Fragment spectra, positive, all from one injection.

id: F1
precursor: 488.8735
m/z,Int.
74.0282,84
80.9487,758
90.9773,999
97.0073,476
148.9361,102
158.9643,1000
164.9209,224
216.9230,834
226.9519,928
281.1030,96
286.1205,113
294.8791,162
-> Reads as inorganic or metal-containing ion. Estimated probability 0.80. Elutes at 185 s. CE 27.5.

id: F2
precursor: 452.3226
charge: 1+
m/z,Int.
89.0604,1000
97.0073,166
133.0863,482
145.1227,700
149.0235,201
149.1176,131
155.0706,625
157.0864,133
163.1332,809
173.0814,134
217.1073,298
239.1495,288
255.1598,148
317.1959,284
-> [M+NH4]+ of C22H42O8, probably Bis[2-(2-butoxyethoxy)ethyl] hexandioate, CCCCOCCOCCOC(=O)CCCCC(=O)OCCOCCOCCCC. Estimated probability 0.71. Elutes at 186 s. CE 27.5.
Peak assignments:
  89.0604 = C4H9O2+
  133.0863 = C6H13O3+
  145.1227 = C8H17O2+ (piece *CCOCCOCCCC)
  149.0235 = C8H5O3+
  149.1176 = C7H17O3+
  155.0706 = C8H11O3+
  157.0864 = C8H13O3+
  163.1332 = C8H19O3+ (piece *OCCOCCOCCCC)
  173.0814 = C8H13O4+
  217.1073 = C10H17O5+
  239.1495 = C10H23O6+
Chance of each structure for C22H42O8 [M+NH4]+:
  0.71 Bis[2-(2-butoxyethoxy)ethyl] hexandioate, CCCCOCCOCCOC(=O)CCCCC(=O)OCCOCCOCCCC
  0.29 other

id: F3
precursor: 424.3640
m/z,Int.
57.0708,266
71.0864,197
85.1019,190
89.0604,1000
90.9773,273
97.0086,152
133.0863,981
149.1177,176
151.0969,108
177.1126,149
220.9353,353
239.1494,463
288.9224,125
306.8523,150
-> Tentatively Laureth-5, CCCCCCCCCCCCOCCOCCOCCOCCOCCO or a related isomer (C22H46O6, [M+NH4]+). Likely class: Organooxygen compounds. Estimated probability 0.59. Elutes at 187 s. CE 27.5.
Peak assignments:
  57.0708 = C4H9+
  71.0864 = C5H11+
  85.1019 = C6H13+
  149.1177 = C7H17O3+
  151.0969 = C6H15O4+
  239.1494 = C10H23O6+
Chance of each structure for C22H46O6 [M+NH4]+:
  0.59 Laureth-5, CCCCCCCCCCCCOCCOCCOCCOCCOCCO
  0.11 CCCCCCCCCCC(C)OCCOCCOCCOCCOCCO
  0.30 other

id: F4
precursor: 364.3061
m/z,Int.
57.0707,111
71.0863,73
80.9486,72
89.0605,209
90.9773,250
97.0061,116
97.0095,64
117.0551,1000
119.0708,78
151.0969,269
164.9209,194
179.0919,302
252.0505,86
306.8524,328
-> Tentatively methyl 2-[2-(2-dodecoxyethoxy)ethoxy]acetate, CCCCCCCCCCCCOCCOCCOCC(=O)OC or a related isomer (C19H38O5, [M+NH4]+). Estimated probability 0.53. The spectrum may be mixed. Elutes at 187 s. CE 27.5.
Peak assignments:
  57.0707 = C4H9+
  71.0863 = C5H11+
  117.0551 = C5H9O3+
  119.0708 = C5H11O3+
  151.0969 = C6H15O4+
  179.0919 = C7H15O5+
Chance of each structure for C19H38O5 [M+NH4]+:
  0.53 methyl 2-[2-(2-dodecoxyethoxy)ethoxy]acetate, CCCCCCCCCCCCOCCOCCOCC(=O)OC
  0.47 other

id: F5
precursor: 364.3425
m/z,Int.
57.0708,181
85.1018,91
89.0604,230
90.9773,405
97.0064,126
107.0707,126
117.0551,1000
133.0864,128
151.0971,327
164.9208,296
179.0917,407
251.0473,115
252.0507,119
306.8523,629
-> Ion formula probably C20H46NO4+. This scan alone may not settle the call. Some main peaks are unassigned, so the spectrum may be mixed. The spectrum may be mixed. Elutes at 188 s. CE 27.5.

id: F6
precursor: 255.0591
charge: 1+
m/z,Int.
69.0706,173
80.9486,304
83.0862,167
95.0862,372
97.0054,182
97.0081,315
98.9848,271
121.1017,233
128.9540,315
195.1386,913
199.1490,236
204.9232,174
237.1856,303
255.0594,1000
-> No annotation. Elutes at 188 s. CE 27.5.

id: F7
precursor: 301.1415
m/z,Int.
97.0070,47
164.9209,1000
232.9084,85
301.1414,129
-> Composition C16H22NaO4+; not identified further. This ion alone may not settle the call. Some main peaks are unassigned, so the spectrum may be mixed. The spectrum may be mixed. Elutes at 189 s. CE 27.5.

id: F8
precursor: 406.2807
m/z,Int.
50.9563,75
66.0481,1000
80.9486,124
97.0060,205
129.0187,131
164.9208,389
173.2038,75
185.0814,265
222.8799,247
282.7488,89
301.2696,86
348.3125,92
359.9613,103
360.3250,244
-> Ion formula probably C20H40NO7+. The call may need more than this one scan. Some main peaks are unassigned, so the spectrum may be mixed. Elutes at 190 s. CE 27.5.

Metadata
Sample origin: Homo sapiens
Mass spectrometer: Thermo Q Exactive Orbitrap
Preparation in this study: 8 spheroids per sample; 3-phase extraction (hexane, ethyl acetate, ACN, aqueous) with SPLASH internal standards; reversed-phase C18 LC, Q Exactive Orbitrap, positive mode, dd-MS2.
Extract: ACN phase
Treatment: adipogenic differentiation cocktail
Strain: TERT-hWA
Method: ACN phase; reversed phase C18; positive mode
Material: Adipocyte spheroids
Time: day 19
Study: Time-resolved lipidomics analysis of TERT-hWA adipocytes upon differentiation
